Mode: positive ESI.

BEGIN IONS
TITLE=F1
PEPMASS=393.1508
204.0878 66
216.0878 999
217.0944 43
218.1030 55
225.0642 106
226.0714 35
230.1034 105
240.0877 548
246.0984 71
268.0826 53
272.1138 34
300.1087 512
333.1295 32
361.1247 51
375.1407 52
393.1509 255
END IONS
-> [M+H]+ of C16H20N6O6; best candidate, uncertain: COC(=O)NC(C(=O)OC)C(O)Cc1c(C)nc2n(C)c3nc[nH]c3c(=O)n12. CE 27.5.
Ranked candidates for C16H20N6O6 [M+H]+: COC(=O)NC(C(=O)OC)C(O)Cc1c(C)nc2n(C)c3nc[nH]c3c(=O)n12 66%; COC(=O)NC(CC(O)c1c(C)nc2n(C)c3nc[nH]c3c(=O)n12)C(=O)OC (in silico) 3%; none of these 31%
Peaks: 204.0878 C9H10N5O+; 300.1087 C14H14N5O3+ loss of C2H7NO3; 361.1247 C15H17N6O5+ loss of CH4O; 375.1407 C16H19N6O5+ loss of H2O; 393.1509 C16H21N6O6+ precursor

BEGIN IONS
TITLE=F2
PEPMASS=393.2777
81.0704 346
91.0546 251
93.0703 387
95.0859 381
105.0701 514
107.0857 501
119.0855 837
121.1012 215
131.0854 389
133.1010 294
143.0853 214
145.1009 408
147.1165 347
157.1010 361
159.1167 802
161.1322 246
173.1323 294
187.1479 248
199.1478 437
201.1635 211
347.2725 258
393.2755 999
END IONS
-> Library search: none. Tentative formulas, best first: C27H37O2+ (100% of fragment height); C19H41N2O4S+ (100% of fragment height). If C27H37O2+: assigned ions: 347.2725 C26H35+, 201.1635 C15H21+, 199.1478 C15H19+, 187.1479 C14H19+, 173.1323 C13H17+, 161.1322 C12H17+, 159.1167 C12H15+, 157.1010 C12H13+, 147.1165 C11H15+, 145.1009 C11H13+, 143.0853 C11H11+, 133.1010 C10H13+, 131.0854 C10H11+, 121.1012 C9H13+, 119.0855 C9H11+, 107.0857 C8H11+, 105.0701 C8H9+, 95.0859 C7H11+, 93.0703 C7H9+, 91.0546 C7H7+, 81.0704 C6H9+. Losses from the precursor: CH2O2 to 347.2725. CE 27.5.

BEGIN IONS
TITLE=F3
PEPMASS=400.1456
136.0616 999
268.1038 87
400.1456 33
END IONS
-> [M+H]+ of C15H21N5O8; a weak lead is Nc1ncnc2c1ncn2C1OC(COC2OC(CO)C(O)C2O)C(O)C1O or something close to it. Likely class: Purine nucleosides. CE 27.5.
Ranked candidates for C15H21N5O8 [M+H]+: Nc1ncnc2c1ncn2C1OC(COC2OC(CO)C(O)C2O)C(O)C1O 34%; Nc1ncnc2c1ncn2C1OC(CO)C(OC2OC(CO)C(O)C2O)C1O 18%; Nc1ncnc2c1ncn2C1OC(CO)C(O)C1OC1OC(CO)C(O)C1O 11%; Nc1ncnc2c1ncn2C1OC(COC2OCC(O)C(O)C2O)C(O)C1O 4%; OCC1OC(Nc2ncnc3c2ncn3C2OC(CO)C(O)C2O)C(O)C1O 4%; none of these 29%
Peaks: 136.0616 C5H6N5+; 268.1038 C10H14N5O4+; 400.1456 C15H22N5O8+ precursor

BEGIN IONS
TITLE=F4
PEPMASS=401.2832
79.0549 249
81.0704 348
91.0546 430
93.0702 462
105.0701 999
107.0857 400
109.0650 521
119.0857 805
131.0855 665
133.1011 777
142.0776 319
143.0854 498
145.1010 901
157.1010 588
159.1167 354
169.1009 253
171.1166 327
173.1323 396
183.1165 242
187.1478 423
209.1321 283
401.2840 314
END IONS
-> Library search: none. Tentative formulas, best first: C29H37O+ (96% of fragment height). If C29H37O+: assigned ions: 209.1321 C16H17+, 187.1478 C14H19+, 183.1165 C14H15+, 173.1323 C13H17+, 171.1166 C13H15+, 169.1009 C13H13+, 159.1167 C12H15+, 157.1010 C12H13+, 145.1010 C11H13+, 143.0854 C11H11+, 133.1011 C10H13+, 131.0855 C10H11+, 119.0857 C9H11+, 109.0650 C7H9O+, 107.0857 C8H11+, 105.0701 C8H9+, 93.0702 C7H9+, 91.0546 C7H7+, 81.0704 C6H9+, 79.0549 C6H7+. CE 27.5.

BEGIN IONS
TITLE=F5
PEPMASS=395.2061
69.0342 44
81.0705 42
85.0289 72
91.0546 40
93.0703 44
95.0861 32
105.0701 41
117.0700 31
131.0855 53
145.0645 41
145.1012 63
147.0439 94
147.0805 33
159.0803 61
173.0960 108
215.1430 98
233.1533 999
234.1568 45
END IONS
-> Likely formula C21H30O7 ([M+H]+, ion C21H31O7+). CE 27.5.
Peaks: 69.0342 C4H5O+; 81.0705 C6H9+; 85.0289 C4H5O2+; 91.0546 C7H7+; 93.0703 C7H9+; 105.0701 C8H9+; 131.0855 C10H11+; 145.0645 C10H9O+; 145.1012 C11H13+; 147.0439 C9H7O2+; 159.0803 C11H11O+; 173.0960 C12H13O+; 215.1430 C15H19O+; 233.1533 C15H21O2+

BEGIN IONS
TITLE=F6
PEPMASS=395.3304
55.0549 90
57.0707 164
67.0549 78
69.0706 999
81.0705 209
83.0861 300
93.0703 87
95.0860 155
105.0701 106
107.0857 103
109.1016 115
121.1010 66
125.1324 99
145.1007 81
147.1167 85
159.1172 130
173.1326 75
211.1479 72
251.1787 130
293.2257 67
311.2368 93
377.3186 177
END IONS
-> Likely formula C28H42O ([M+H]+, ion C28H43O+). Likely class: Steroids and steroid derivatives. CE 27.5.
Ranked candidates: CC(C)C(C)C=CC(C)C1CC=C2C3=C(CCC21C)C1(C)CCC(O)CC1=CC3 as [M+H]+ 34%; Cerevisterol, CC(C)C(C)C=CC(C)C1CCC2C3=CC(O)C4(O)CC(O)CCC4(C)C3CCC21C as [M+H-2H2O]+ 14%; none of these 52%
Peaks: 55.0549 C4H7+; 57.0707 C4H9+; 67.0549 C5H7+; 69.0706 C5H9+; 81.0705 C6H9+; 83.0861 C6H11+; 93.0703 C7H9+; 95.0860 C7H11+; 105.0701 C8H9+; 107.0857 C8H11+; 109.1016 C8H13+; 121.1010 C9H13+; 125.1324 C9H17+; 145.1007 C11H13+; 147.1167 C11H15+; 159.1172 C12H15+; 173.1326 C13H17+; 211.1479 C16H19+; 251.1787 C19H23+; 293.2257 C22H29+; 311.2368 C22H31O+ loss of C6H12

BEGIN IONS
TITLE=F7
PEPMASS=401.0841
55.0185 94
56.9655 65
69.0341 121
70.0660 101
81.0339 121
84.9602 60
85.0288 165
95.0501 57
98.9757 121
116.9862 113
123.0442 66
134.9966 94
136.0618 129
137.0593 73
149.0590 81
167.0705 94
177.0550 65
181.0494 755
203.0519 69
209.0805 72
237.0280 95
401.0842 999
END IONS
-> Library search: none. No formula scored well. Small ions: 167.0705 C9H11O3+, 136.0618 C5H6N5+, 123.0442 C7H7O2+, 85.0288 C4H5O2+, 81.0339 C5H5O+. CE 27.5.

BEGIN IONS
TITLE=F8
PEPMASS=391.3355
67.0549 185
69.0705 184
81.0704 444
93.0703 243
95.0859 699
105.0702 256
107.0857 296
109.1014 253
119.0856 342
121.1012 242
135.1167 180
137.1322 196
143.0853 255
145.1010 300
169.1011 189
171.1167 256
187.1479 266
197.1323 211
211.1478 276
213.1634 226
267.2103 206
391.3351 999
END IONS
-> Tentative composition C29H43+. CE 27.5.
Peaks: 67.0549 C5H7+; 69.0705 C5H9+; 81.0704 C6H9+; 93.0703 C7H9+; 95.0859 C7H11+; 105.0702 C8H9+; 107.0857 C8H11+; 109.1014 C8H13+; 119.0856 C9H11+; 121.1012 C9H13+; 135.1167 C10H15+; 137.1322 C10H17+; 143.0853 C11H11+; 145.1010 C11H13+; 169.1011 C13H13+; 171.1167 C13H15+; 187.1479 C14H19+; 197.1323 C15H17+; 211.1478 C16H19+; 213.1634 C16H21+; 267.2103 C20H27+; 391.3351 C29H43+ precursor

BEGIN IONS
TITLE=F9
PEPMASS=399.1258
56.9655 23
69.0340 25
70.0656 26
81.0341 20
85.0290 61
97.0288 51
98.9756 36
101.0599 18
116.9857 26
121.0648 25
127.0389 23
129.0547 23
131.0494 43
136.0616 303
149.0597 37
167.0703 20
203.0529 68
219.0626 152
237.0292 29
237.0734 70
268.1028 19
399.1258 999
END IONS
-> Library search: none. Tentative formulas, best first: C14H19N6O8+ (82% of fragment height). Losses from the precursor: C6H10O5 to 237.0734, C6H12O6 to 219.0626. Small ions: 136.0616 C5H6N5+, 129.0547 C6H9O3+, 127.0389 C6H7O3+, 121.0648 C8H9O+, 101.0599 C5H9O2+, 97.0288 C5H5O2+, 81.0341 C5H5O+, 70.0656 C4H8N+, 69.0340 C4H5O+. CE 27.5.

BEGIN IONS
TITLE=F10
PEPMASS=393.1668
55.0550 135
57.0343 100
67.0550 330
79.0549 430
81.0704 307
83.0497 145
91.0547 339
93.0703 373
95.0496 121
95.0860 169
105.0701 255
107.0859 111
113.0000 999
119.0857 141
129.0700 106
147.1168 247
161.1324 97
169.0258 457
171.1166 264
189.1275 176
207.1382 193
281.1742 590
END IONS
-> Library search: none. Tentative formulas, best first: C17H30O8P+ (85% of fragment height); C22H26NaO5+ (85% of fragment height). Small ions: 171.1166 C13H15+, 161.1324 C12H17+, 147.1168 C11H15+, 129.0700 C10H9+, 119.0857 C9H11+, 107.0859 C8H11+, 105.0701 C8H9+, 95.0860 C7H11+, 95.0496 C6H7O+, 93.0703 C7H9+, 91.0547 C7H7+, 83.0497 C5H7O+, 81.0704 C6H9+. CE 27.5.

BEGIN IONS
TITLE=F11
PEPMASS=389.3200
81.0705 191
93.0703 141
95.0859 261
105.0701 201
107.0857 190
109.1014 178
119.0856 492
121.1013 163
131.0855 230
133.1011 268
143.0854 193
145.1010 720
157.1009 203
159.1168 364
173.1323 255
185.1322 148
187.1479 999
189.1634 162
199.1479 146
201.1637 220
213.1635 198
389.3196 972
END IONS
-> Tentative composition C29H41+. CE 27.5.
Peaks: 81.0705 C6H9+; 93.0703 C7H9+; 95.0859 C7H11+; 105.0701 C8H9+; 107.0857 C8H11+; 109.1014 C8H13+; 119.0856 C9H11+; 121.1013 C9H13+; 131.0855 C10H11+; 133.1011 C10H13+; 143.0854 C11H11+; 145.1010 C11H13+; 157.1009 C12H13+; 159.1168 C12H15+; 173.1323 C13H17+; 185.1322 C14H17+; 187.1479 C14H19+; 189.1634 C14H21+; 199.1479 C15H19+; 201.1637 C15H21+; 213.1635 C16H21+; 389.3196 C29H41+ precursor

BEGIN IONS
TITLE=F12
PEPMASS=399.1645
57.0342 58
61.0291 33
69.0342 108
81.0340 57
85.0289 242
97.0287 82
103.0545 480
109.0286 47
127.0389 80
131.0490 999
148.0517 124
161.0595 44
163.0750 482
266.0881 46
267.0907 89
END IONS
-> [M+H-H2O]+ of C19H28O10; a weak lead is COc1cc(C=CCO)ccc1OC(CO)COC1OC(CO)C(O)C(O)C1O or something close to it. CE 27.5.
Ranked candidates for C19H28O10 [M+H-H2O]+: COc1cc(C=CCO)ccc1OC(CO)COC1OC(CO)C(O)C(O)C1O 14%; COc1cc(C=CCOC(CO)COC2OC(CO)C(O)C(O)C2O)ccc1O 4%; none of these 82%
Peaks: 57.0342 C3H5O+; 69.0342 C4H5O+; 81.0340 C5H5O+; 85.0289 C4H5O2+; 97.0287 C5H5O2+; 103.0545 C8H7+; 109.0286 C6H5O2+; 127.0389 C6H7O3+; 131.0490 C9H7O+; 148.0517 C9H8O2+•; 161.0595 C10H9O2+; 163.0750 C10H11O2+

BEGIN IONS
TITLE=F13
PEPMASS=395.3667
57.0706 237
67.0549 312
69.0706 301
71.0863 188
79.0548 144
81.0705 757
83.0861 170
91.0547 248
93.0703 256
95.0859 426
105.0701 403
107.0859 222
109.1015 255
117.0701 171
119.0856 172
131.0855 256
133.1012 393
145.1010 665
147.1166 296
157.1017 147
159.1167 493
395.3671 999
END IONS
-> Likely formula C29H50O2 ([M+H-2H2O]+, ion C29H47+). Likely class: Steroids and steroid derivatives. CE 27.5.
Peaks: 57.0706 C4H9+; 67.0549 C5H7+; 69.0706 C5H9+; 71.0863 C5H11+; 79.0548 C6H7+; 81.0705 C6H9+; 83.0861 C6H11+; 91.0547 C7H7+; 93.0703 C7H9+; 95.0859 C7H11+; 105.0701 C8H9+; 107.0859 C8H11+; 109.1015 C8H13+; 117.0701 C9H9+; 119.0856 C9H11+; 131.0855 C10H11+; 133.1012 C10H13+; 145.1010 C11H13+; 147.1166 C11H15+; 157.1017 C12H13+; 159.1167 C12H15+; 395.3671 C29H47+ precursor

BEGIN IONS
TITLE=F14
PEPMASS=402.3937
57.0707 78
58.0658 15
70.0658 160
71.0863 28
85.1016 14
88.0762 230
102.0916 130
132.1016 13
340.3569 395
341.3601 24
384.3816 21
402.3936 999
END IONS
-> [M+H]+ of C24H51NO3; a weak lead is 2-[2-(2-hydroxyethoxy)ethyl-octadecylamino]ethanol, CCCCCCCCCCCCCCCCCCN(CCO)CCOCCO or something close to it. CE 27.5.
Ranked candidates for C24H51NO3 [M+H]+: 2-[2-(2-hydroxyethoxy)ethyl-octadecylamino]ethanol, CCCCCCCCCCCCCCCCCCN(CCO)CCOCCO 64%; none of these 36%
Peaks: 57.0707 C4H9+; 70.0658 C4H8N+; 71.0863 C5H11+; 88.0762 C4H10NO+; 102.0916 C5H12NO+; 340.3569 C22H46NO+ loss of C2H6O2; 402.3936 C24H52NO3+ precursor

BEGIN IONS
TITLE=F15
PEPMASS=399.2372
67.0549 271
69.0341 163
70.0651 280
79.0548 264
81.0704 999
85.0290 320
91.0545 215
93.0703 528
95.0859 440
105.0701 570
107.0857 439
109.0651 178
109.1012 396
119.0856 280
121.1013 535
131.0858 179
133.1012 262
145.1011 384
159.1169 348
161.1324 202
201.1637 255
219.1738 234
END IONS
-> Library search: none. No formula scored well. Losses from the precursor: C6H12O6 to 219.1738. Small ions: 161.1324 C12H17+, 159.1169 C12H15+, 145.1011 C11H13+, 133.1012 C10H13+, 131.0858 C10H11+, 121.1013 C9H13+, 119.0856 C9H11+, 109.1012 C8H13+, 109.0651 C7H9O+, 107.0857 C8H11+, 105.0701 C8H9+, 95.0859 C7H11+, 93.0703 C7H9+, 91.0545 C7H7+, 85.0290 C4H5O2+, 81.0704 C6H9+, 79.0548 C6H7+, 70.0651 C4H8N+, 69.0341 C4H5O+. CE 27.5.

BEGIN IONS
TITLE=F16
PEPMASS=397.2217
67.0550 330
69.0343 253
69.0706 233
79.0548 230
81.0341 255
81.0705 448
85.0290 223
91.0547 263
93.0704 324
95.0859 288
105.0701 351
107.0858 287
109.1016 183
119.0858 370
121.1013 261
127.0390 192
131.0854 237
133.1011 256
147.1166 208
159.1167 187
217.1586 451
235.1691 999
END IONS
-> Tentative composition C21H33O7+. The call may need more than this one scan. CE 27.5.
Peaks: 67.0550 C5H7+; 69.0343 C4H5O+; 69.0706 C5H9+; 79.0548 C6H7+; 81.0341 C5H5O+; 81.0705 C6H9+; 85.0290 C4H5O2+; 91.0547 C7H7+; 93.0704 C7H9+; 95.0859 C7H11+; 105.0701 C8H9+; 107.0858 C8H11+; 109.1016 C8H13+; 119.0858 C9H11+; 121.1013 C9H13+; 127.0390 C6H7O3+; 131.0854 C10H11+; 133.1011 C10H13+; 147.1166 C11H15+; 159.1167 C12H15+; 217.1586 C15H21O+; 235.1691 C15H23O2+

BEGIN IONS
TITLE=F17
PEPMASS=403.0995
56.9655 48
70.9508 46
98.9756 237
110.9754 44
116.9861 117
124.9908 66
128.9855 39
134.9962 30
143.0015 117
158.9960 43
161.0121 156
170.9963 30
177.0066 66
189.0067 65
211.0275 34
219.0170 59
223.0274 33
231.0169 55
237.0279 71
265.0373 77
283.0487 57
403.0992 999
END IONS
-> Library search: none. No formula scored well. CE 27.5.

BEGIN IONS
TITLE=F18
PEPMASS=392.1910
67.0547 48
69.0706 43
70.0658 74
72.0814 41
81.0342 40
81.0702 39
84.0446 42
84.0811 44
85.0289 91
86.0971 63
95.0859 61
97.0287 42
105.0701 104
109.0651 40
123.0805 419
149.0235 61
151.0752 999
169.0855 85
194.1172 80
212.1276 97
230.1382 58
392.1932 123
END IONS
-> Tentative composition C17H30NO9+. CE 27.5.
Peaks: 67.0547 C5H7+; 69.0706 C5H9+; 81.0342 C5H5O+; 85.0289 C4H5O2+; 95.0859 C7H11+; 97.0287 C5H5O2+; 105.0701 C8H9+; 109.0651 C7H9O+; 123.0805 C8H11O+; 149.0235 C8H5O3+; 151.0752 C9H11O2+; 169.0855 C9H13O3+; 194.1172 C11H16NO2+; 212.1276 C11H18NO3+; 230.1382 C11H20NO4+; 392.1932 C17H30NO9+ precursor

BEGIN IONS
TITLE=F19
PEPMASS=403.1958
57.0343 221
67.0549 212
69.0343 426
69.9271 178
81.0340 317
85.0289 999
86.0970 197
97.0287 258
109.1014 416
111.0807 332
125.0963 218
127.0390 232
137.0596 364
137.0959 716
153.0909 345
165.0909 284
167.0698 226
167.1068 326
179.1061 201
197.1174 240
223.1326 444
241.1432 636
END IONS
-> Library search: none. No formula scored well. Losses from the precursor: C6H10O5 to 241.1432, C6H12O6 to 223.1326. Small ions: 167.1068 C10H15O2+, 137.0959 C9H13O+, 127.0390 C6H7O3+, 125.0963 C8H13O+, 111.0807 C7H11O+, 109.1014 C8H13+, 97.0287 C5H5O2+, 86.0970 C5H12N+, 85.0289 C4H5O2+, 81.0340 C5H5O+. CE 27.5.

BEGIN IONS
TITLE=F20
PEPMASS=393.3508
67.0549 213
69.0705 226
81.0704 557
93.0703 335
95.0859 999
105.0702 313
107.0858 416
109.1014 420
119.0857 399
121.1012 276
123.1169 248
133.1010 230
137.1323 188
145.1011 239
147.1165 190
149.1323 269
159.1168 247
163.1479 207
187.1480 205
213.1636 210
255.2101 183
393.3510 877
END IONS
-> Tentative composition C29H45+. CE 27.5.
Peaks: 67.0549 C5H7+; 69.0705 C5H9+; 81.0704 C6H9+; 93.0703 C7H9+; 95.0859 C7H11+; 105.0702 C8H9+; 107.0858 C8H11+; 109.1014 C8H13+; 119.0857 C9H11+; 121.1012 C9H13+; 123.1169 C9H15+; 133.1010 C10H13+; 137.1323 C10H17+; 145.1011 C11H13+; 147.1165 C11H15+; 149.1323 C11H17+; 159.1168 C12H15+; 163.1479 C12H19+; 187.1480 C14H19+; 213.1636 C16H21+; 255.2101 C19H27+; 393.3510 C29H45+ precursor

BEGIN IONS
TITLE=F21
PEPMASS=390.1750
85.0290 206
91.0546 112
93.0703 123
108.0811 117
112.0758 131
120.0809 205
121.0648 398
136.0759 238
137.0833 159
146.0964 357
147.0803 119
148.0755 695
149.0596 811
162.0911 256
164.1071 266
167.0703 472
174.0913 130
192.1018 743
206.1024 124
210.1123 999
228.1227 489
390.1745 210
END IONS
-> Tentative composition C17H28NO9+. CE 27.5.
Peaks: 85.0290 C4H5O2+; 91.0546 C7H7+; 93.0703 C7H9+; 108.0811 C7H10N+; 112.0758 C6H10NO+; 120.0809 C8H10N+; 121.0648 C8H9O+; 136.0759 C8H10NO+; 137.0833 C8H11NO+•; 146.0964 C10H12N+; 147.0803 C10H11O+; 148.0755 C9H10NO+; 149.0596 C9H9O2+; 162.0911 C10H12NO+; 164.1071 C10H14NO+; 167.0703 C9H11O3+; 174.0913 C11H12NO+; 192.1018 C11H14NO2+; 206.1024 C8H16NO5+; 210.1123 C11H16NO3+; 228.1227 C11H18NO4+; 390.1745 C17H28NO9+ precursor

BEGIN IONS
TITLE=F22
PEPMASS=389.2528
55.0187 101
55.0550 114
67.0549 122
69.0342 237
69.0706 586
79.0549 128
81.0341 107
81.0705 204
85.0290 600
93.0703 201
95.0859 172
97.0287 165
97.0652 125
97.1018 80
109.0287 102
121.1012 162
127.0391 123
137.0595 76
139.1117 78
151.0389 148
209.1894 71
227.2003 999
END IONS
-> Likely formula C20H36O7 ([M+H]+, ion C20H37O7+). CE 27.5.
Peaks: 55.0187 C3H3O+; 55.0550 C4H7+; 67.0549 C5H7+; 69.0342 C4H5O+; 69.0706 C5H9+; 79.0549 C6H7+; 81.0341 C5H5O+; 81.0705 C6H9+; 85.0290 C4H5O2+; 93.0703 C7H9+; 95.0859 C7H11+; 97.0287 C5H5O2+; 97.0652 C6H9O+; 97.1018 C7H13+; 109.0287 C6H5O2+; 121.1012 C9H13+; 127.0391 C6H7O3+; 137.0595 C8H9O2+; 139.1117 C9H15O+; 151.0389 C8H7O3+; 209.1894 C14H25O+; 227.2003 C14H27O2+

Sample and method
Organism listed for the study: Catalpa ovata
Mass spectrometer: Q Exactive
Dataset: Reference metabolome of Catalpa ovata, several tissues, redundant spectra removed
